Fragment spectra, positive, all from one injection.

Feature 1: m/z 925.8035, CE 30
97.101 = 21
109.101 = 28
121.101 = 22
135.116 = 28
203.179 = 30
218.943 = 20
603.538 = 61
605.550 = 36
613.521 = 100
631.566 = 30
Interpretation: Tentative composition C59H106NO6+. What was isolated is the M+1 isotope of that ion. (p = 0.72). Retention 1269 s.

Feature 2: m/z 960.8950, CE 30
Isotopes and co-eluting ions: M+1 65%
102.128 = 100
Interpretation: Tentative composition C61H118NO6+. (p = 0.72). Retention 1270 s.

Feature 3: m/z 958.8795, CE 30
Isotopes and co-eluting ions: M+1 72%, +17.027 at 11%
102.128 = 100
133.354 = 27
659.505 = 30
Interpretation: Ion formula C61H116NO6+; adduct and structure open. A better scan would help confirm this. (p = 0.93). Retention 1270 s.

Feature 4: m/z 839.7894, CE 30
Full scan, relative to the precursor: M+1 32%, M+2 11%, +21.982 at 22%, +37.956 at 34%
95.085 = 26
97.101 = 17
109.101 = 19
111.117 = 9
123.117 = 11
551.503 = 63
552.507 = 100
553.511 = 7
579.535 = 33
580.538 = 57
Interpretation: Tentative composition C52H104NO6+. Class: Glycerolipids. What was isolated is the M+1 isotope of that ion. (p = 0.80). Retention 1270 s.

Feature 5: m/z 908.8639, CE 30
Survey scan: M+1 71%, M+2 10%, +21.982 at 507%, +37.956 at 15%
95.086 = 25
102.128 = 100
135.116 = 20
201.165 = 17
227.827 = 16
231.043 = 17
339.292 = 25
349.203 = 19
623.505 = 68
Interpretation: Tentative composition C57H114NO6+. (p = 0.76). Retention 1270 s.
Assigned peaks: 339.292 = C24H37N+• | 135.116 = C10H15+ | 95.086 = C7H11+

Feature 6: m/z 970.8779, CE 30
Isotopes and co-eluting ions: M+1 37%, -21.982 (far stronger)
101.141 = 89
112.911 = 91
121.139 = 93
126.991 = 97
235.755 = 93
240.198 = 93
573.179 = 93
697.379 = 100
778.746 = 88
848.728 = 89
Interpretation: Tentative composition C62H116NO6+. A better scan would help confirm this. Much of the strong signal is not assigned to this ion. Retention 1270 s.

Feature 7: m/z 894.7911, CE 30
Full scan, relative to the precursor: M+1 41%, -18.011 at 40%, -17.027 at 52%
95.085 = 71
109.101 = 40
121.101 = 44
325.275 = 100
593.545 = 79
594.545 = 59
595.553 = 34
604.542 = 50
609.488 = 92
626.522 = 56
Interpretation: Tentative composition C58H104NO5+. (p = 0.66). Retention 1270 s.
Assigned peaks: 609.488 = C40H65O4+ | 604.542 = C39H72O4+• | 594.545 = C37H72NO4+ | 325.275 = C23H35N+• | 121.101 = C9H13+ | 109.101 = C8H13+ | 95.085 = C7H11+

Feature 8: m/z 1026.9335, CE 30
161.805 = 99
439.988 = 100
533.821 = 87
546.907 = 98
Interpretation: Tentative composition C66H122NO6+. What was isolated is the M+2 isotope of that ion. Retention 1270 s.

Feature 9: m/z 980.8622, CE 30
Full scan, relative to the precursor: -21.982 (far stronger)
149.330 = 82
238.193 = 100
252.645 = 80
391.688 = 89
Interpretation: Tentative composition C63H114NO6+. A better scan would help confirm this. Much of the strong signal is not assigned to this ion. Retention 1270 s.

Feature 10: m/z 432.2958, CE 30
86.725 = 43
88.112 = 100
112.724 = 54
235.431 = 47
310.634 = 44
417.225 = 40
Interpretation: Tentative composition C22H42NO7+. A better scan would help confirm this. Much of the strong signal is not assigned to this ion. Retention 1271 s.

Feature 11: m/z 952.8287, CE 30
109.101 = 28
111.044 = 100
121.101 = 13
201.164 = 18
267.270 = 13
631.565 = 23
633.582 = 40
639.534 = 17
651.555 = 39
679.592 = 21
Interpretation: Tentative composition C61H110NO6+. (p = 0.72) The spectrum may be mixed. Retention 1271 s.
Assigned peaks: 651.555 = C40H75O6+ | 639.534 = C42H71O4+ | 633.582 = C41H77O4+ | 631.565 = C41H75O4+ | 201.164 = C15H21+ | 121.101 = C9H13+ | 111.044 = C6H7O2+ | 109.101 = C8H13+

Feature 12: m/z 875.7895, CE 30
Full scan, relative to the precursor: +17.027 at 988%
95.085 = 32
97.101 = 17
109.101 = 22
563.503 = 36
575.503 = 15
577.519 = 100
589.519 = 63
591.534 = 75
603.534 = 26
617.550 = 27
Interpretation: Tentative composition C55H104NO6+. Retention 1271 s.

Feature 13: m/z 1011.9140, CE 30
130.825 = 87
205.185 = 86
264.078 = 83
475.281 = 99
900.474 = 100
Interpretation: Tentative composition C65H120NO6+. What was isolated is the M+1 isotope of that ion. Retention 1272 s.

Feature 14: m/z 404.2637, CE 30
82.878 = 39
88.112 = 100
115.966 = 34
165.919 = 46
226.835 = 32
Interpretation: Tentative composition C20H38NO7+. A better scan would help confirm this. Much of the strong signal is not assigned to this ion. Retention 1272 s.

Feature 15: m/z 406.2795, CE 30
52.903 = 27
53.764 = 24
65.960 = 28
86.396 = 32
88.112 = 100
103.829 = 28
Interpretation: Tentative composition C20H40NO7+. A better scan would help confirm this. Much of the strong signal is not assigned to this ion. Retention 1272 s.

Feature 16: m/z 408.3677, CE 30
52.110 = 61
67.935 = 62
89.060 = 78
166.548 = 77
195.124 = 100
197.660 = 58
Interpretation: Tentative composition C22H50NO5+. A better scan would help confirm this. Much of the strong signal is not assigned to this ion. Retention 1272 s.

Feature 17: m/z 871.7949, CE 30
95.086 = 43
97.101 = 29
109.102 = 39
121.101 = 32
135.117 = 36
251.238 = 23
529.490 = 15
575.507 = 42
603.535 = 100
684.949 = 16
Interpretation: Low-mass fragments fit 121.101 C9H13+, 97.101 C7H13+, 95.086 C7H11+. Retention 1272 s.

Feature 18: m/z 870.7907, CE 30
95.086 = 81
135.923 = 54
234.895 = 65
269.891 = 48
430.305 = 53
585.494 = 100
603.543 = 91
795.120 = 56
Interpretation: Tentative composition C56H104NO5+. This ion alone may not settle the call. Retention 1272 s.

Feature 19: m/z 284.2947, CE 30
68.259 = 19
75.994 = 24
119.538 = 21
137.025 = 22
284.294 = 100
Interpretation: Ion formula C18H38NO+; adduct and structure open. A better scan would help confirm this. Retention 1272 s.

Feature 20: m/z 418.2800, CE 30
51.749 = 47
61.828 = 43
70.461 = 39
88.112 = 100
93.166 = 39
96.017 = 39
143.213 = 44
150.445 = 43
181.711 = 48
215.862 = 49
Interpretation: Tentative composition C21H40NO7+. This ion alone may not settle the call. Much of the strong signal is not assigned to this ion. Retention 1272 s.

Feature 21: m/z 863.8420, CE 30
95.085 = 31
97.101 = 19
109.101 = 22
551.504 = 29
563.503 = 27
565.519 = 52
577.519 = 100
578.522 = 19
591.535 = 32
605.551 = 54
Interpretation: Low-mass fragments fit 109.101 C8H13+, 97.101 C7H13+, 95.085 C7H11+. Retention 1272 s.

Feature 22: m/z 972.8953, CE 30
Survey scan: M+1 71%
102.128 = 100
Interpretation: Tentative composition C62H118NO6+. Class: Glycerolipids. (p = 0.72). Retention 1273 s.

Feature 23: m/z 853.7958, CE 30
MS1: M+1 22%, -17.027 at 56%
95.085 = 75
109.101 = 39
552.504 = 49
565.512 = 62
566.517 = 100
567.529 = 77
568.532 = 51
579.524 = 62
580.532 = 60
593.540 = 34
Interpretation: Tentative composition C52H105N2O6+. This ion alone may not settle the call. Retention 1273 s.

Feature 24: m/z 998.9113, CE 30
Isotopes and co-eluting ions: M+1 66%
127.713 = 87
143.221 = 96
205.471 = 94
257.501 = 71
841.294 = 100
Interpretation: Tentative composition C64H120NO6+. A better scan would help confirm this. Much of the strong signal is not assigned to this ion. Retention 1273 s.

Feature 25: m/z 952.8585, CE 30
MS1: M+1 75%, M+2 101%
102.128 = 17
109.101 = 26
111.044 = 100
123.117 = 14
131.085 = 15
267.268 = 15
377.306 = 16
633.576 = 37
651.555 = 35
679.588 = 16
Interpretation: Low-mass fragments fit 131.085 C10H11+, 123.117 C9H15+, 111.044 C6H7O2+, 109.101 C8H13+, 102.128 C6H16N+. Retention 1273 s.

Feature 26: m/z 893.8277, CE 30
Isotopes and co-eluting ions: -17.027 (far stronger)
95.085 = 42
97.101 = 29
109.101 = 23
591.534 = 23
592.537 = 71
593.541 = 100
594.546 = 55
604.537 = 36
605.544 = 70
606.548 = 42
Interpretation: Ion formula C55H109N2O6+; adduct and structure open. This ion alone may not settle the call. (p = 0.98). Retention 1273 s.
Assigned peaks: 605.544 = C34H73N2O6+ | 594.546 = C37H72NO4+ | 591.534 = C38H71O4+ | 109.101 = C8H13+ | 97.101 = C7H13+ | 95.085 = C7H11+

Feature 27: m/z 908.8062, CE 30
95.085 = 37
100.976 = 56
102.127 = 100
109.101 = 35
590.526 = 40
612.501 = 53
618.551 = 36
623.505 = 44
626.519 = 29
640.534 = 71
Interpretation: Tentative composition C59H106NO5+. This ion alone may not settle the call. The spectrum may be mixed. Retention 1273 s.

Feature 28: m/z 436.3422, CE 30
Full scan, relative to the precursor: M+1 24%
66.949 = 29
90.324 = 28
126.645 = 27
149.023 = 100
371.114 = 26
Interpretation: Ion formula C26H46NO4+; adduct and structure open. Much of the strong signal is not assigned to this ion. Retention 1274 s.

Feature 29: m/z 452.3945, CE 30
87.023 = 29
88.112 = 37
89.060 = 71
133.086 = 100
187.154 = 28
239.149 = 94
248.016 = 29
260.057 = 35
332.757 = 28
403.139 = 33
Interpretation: Tentative composition C24H54NO6+. Class: Organooxygen compounds. (p = 0.80). Retention 1274 s.
Assigned peaks: 239.149 = C10H23O6+

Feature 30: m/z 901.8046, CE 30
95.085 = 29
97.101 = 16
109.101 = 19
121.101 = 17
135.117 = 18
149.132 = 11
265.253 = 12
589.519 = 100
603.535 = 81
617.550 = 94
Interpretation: Tentative composition C57H106NO6+. The spectrum may be mixed. Retention 1274 s.

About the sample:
Species: Caenorhabditis elegans
Instrument: Thermo Orbitrap ID-X Tribrid
Run details: genotype: osm-8(dr170) ptr-23(dr180) double mutant; medium: NGM plates with OP50, 51 mM NaCl; material: whole worms (day 1 adults); time: day 1 adult; method: positive mode lipidomics, C18; chromatography: Reversed phase; Thermo Accucore Vanquish C18+ UHPLC (100 x 2.1mm, 1.5um)
Study: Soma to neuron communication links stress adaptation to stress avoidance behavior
